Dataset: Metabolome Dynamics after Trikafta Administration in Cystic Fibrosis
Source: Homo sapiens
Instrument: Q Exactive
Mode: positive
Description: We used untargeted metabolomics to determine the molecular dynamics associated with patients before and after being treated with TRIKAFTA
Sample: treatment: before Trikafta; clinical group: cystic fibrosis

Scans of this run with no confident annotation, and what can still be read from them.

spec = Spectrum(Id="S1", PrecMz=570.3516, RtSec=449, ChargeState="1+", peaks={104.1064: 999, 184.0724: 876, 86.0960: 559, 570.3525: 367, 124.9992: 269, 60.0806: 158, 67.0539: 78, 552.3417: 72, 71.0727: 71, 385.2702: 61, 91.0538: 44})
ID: Ion C30H53NO7P+, likely [M+H]+ of C30H52NO7P; structure open. Class: Glycerophospholipids.
Fragment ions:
  570.3525 = precursor
  552.3417 = C30H51NO6P+ loss of H2O
  184.0724 = C5H15NO4P+
  124.9992 = C2H6O4P+
  104.1064 = C5H14NO+
  91.0538 = C7H7+
  86.0960 = C5H12N+
  67.0539 = C5H7+
  60.0806 = C3H10N+

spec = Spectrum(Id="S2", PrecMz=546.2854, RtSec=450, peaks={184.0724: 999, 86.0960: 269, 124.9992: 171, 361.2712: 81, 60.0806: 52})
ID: Low-mass fragments fit 86.0960 C5H12N+, 60.0806 C3H10N+. Tentative formulas, best first: C24H45NNaO11+, score 0.30.

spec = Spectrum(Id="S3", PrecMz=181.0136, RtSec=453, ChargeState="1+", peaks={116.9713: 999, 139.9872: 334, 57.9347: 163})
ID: Likely inorganic or metal-containing ion.

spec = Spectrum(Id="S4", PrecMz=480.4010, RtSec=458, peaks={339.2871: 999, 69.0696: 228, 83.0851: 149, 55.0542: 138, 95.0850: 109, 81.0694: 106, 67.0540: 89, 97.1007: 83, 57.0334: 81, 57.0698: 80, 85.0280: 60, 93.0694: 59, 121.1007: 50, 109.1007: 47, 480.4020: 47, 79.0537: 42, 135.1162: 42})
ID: Ion formula probably C27H55NNaO4+. This ion alone may not settle the call.
Fragment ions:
  480.4020 = precursor
  339.2871 = C21H39O3+
  135.1162 = C10H15+
  121.1007 = C9H13+
  109.1007 = C8H13+
  97.1007 = C7H13+
  95.0850 = C7H11+
  93.0694 = C7H9+
  85.0280 = C4H5O2+
  83.0851 = C6H11+
  81.0694 = C6H9+
  79.0537 = C6H7+
  69.0696 = C5H9+
  67.0540 = C5H7+
  57.0698 = C4H9+
  57.0334 = C3H5O+
  55.0542 = C4H7+

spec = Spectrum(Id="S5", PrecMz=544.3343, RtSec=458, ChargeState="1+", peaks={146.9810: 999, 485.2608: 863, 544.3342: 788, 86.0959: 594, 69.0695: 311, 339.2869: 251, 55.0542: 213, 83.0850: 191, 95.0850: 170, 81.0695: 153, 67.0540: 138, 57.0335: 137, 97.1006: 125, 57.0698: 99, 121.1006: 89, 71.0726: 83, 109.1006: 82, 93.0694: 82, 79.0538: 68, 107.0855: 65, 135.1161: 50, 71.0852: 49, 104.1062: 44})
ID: Likely the lipid LPC 18:1 (C26H52NO7P, [M+Na]+).
Fragment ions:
  544.3342 = precursor
  485.2608 = C23H43NaO7P+ loss of C3H9N
  146.9810 = C2H5NaO4P+
  135.1161 = C10H15+
  121.1006 = C9H13+
  109.1006 = C8H13+
  107.0855 = C8H11+
  104.1062 = C5H14NO+
  97.1006 = C7H13+
  95.0850 = C7H11+
  93.0694 = C7H9+
  86.0959 = C5H12N+
  83.0850 = C6H11+
  81.0695 = C6H9+
  79.0538 = C6H7+
  71.0852 = C5H11+
  69.0695 = C5H9+
  67.0540 = C5H7+
  57.0698 = C4H9+
  57.0335 = C3H5O+
  55.0542 = C4H7+

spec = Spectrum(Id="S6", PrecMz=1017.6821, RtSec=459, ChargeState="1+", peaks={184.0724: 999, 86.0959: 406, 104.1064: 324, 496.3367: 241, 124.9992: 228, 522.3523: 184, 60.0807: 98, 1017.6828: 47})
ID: Low-mass fragments fit 104.1064 C5H14NO+, 86.0959 C5H12N+, 60.0807 C3H10N+. Possible markers: 104.1064 (choline).

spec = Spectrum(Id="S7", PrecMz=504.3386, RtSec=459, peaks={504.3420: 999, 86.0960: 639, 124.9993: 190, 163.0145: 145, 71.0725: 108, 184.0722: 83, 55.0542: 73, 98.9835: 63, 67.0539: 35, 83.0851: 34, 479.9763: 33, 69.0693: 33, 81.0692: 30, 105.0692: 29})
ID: Ion formula probably C26H51NO6P+.
Fragment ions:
  504.3420 = precursor
  184.0722 = C5H15NO4P+
  163.0145 = C5H8O4P+
  124.9993 = C2H6O4P+
  105.0692 = C8H9+
  98.9835 = H4O4P+
  86.0960 = C5H12N+
  83.0851 = C6H11+
  81.0692 = C6H9+
  69.0693 = C5H9+
  67.0539 = C5H7+
  55.0542 = C4H7+

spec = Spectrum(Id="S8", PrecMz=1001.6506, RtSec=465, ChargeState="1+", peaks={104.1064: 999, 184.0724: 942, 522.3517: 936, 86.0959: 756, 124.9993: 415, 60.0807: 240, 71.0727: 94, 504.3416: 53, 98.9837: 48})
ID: Low-mass fragments fit 104.1064 C5H14NO+, 86.0959 C5H12N+, 60.0807 C3H10N+. Possible markers: 104.1064 (choline).

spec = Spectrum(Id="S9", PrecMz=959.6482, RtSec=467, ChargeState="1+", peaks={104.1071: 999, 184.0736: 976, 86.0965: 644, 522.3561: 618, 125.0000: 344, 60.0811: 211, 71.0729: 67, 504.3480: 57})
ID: Low-mass fragments fit 104.1071 C5H14NO+, 86.0965 C5H12N+, 60.0811 C3H10N+. Possible markers: 104.1071 (choline).

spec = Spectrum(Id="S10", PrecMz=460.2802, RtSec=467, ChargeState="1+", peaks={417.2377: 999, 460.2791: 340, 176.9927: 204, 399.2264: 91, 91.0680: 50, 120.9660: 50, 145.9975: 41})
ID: A weak lead: LPE O-16:1, C21H44NO6P, [M+Na]+.
Fragment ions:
  460.2791 = precursor
  417.2377 = C19H39NaO6P+ loss of C2H5N
  399.2264 = C19H37NaO5P+ loss of C2H7NO
  145.9975 = C2H6NNaO3P+

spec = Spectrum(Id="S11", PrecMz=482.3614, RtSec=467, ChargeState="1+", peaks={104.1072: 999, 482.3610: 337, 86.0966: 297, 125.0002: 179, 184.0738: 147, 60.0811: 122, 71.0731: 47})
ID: A weak lead: LPC O-16:0, C24H52NO6P, [M+H]+.
Fragment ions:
  482.3610 = precursor
  104.1072 = C5H14NO+
  86.0966 = C5H12N+
  60.0811 = C3H10N+

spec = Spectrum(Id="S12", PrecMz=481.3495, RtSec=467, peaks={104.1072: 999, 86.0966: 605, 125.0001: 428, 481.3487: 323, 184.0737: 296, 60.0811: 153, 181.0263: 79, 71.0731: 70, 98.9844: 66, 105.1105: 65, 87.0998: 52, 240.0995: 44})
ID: Low-mass fragments fit 104.1072 C5H14NO+, 86.0966 C5H12N+, 60.0811 C3H10N+. Possible markers: 104.1072 (choline).

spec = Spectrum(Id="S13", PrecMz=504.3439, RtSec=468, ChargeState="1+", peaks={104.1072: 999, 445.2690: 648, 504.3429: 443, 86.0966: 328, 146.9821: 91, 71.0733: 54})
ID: Ion formula probably C26H51NO6P+. This ion alone may not settle the call.
Fragment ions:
  504.3429 = precursor
  445.2690 = C23H42O6P+ loss of C3H9N
  104.1072 = C5H14NO+
  86.0966 = C5H12N+

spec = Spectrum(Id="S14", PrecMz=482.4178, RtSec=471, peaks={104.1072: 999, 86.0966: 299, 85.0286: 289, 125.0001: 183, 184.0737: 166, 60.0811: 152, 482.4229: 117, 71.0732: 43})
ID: Ion formula C29H56NO4+; adduct and structure open. A better scan would help confirm this.
Fragment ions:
  482.4229 = precursor
  104.1072 = C5H14NO+
  86.0966 = C5H12N+
  85.0286 = C4H5O2+
  60.0811 = C3H10N+

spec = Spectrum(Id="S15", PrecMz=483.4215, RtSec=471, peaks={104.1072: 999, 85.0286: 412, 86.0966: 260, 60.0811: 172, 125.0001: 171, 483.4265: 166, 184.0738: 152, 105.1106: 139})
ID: Ion formula C29H56NO4+; adduct and structure open. What was isolated is the M+1 isotope of that ion.

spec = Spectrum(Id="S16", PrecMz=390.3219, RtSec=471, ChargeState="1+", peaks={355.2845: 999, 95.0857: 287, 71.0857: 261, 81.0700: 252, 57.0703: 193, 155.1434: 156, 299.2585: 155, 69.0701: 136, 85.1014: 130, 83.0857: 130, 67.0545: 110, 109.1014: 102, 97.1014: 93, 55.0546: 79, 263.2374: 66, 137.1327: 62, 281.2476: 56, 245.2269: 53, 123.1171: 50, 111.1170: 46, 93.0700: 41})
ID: Ion formula C21H44NO5+; adduct and structure open.
Fragment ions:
  299.2585 = C21H33N+•
  137.1327 = C10H17+
  123.1171 = C9H15+
  111.1170 = C8H15+
  109.1014 = C8H13+
  97.1014 = C7H13+
  95.0857 = C7H11+
  93.0700 = C7H9+
  85.1014 = C6H13+
  83.0857 = C6H11+
  81.0700 = C6H9+
  71.0857 = C5H11+
  69.0701 = C5H9+
  67.0545 = C5H7+
  57.0703 = C4H9+
  55.0546 = C4H7+
